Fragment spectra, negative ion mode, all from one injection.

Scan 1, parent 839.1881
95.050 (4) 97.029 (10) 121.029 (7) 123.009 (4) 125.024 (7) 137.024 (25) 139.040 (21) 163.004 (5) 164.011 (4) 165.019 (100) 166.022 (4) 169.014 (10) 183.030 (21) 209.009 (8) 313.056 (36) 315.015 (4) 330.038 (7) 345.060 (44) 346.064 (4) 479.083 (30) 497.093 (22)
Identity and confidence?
Tentative composition C36H39O23-. Estimated probability 0.61. CE 27.5.
Peak assignments: 497.093 C21H21O14-; 479.083 C21H19O13-; 313.056 C13H13O9-; 209.009 C9H5O6-; 183.030 C8H7O5-; 169.014 C7H5O5-; 165.019 C8H5O4-; 139.040 C7H7O3-; 137.024 C7H5O3-; 125.024 C6H5O3-; 121.029 C7H5O2-; 97.029 C5H5O2-; 95.050 C6H7O-

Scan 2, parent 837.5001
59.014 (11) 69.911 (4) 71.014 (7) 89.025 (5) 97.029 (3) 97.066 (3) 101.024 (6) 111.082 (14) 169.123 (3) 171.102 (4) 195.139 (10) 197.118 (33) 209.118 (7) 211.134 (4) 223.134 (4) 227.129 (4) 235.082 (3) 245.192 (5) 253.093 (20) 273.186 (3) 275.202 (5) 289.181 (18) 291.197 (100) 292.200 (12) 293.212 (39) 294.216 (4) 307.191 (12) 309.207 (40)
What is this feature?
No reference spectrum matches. No confident formula. Fragments with one fitting formula: 111.082 C7H11O-, 101.024 C4H5O3-, 71.014 C3H3O2-, 59.014 C2H3O2-. CE 27.5.

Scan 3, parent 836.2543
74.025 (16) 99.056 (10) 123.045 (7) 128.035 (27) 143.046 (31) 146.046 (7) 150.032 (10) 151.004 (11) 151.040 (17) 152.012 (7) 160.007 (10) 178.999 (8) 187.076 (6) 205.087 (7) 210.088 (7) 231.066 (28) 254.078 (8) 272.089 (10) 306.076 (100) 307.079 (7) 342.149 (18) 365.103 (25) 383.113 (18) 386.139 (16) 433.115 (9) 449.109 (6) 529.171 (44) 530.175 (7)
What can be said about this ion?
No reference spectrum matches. No confident formula. Fragments with one fitting formula: 146.046 C5H8NO4-, 143.046 C5H7N2O3-, 128.035 C5H6NO3-, 123.045 C7H7O2-, 99.056 C4H7N2O-, 74.025 C2H4NO2-. Often a marker: 74.025 (glycinate); isomers are possible. CE 27.5.

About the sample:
Source given for the study: Saraca dives
MS platform: Q Exactive
Dataset: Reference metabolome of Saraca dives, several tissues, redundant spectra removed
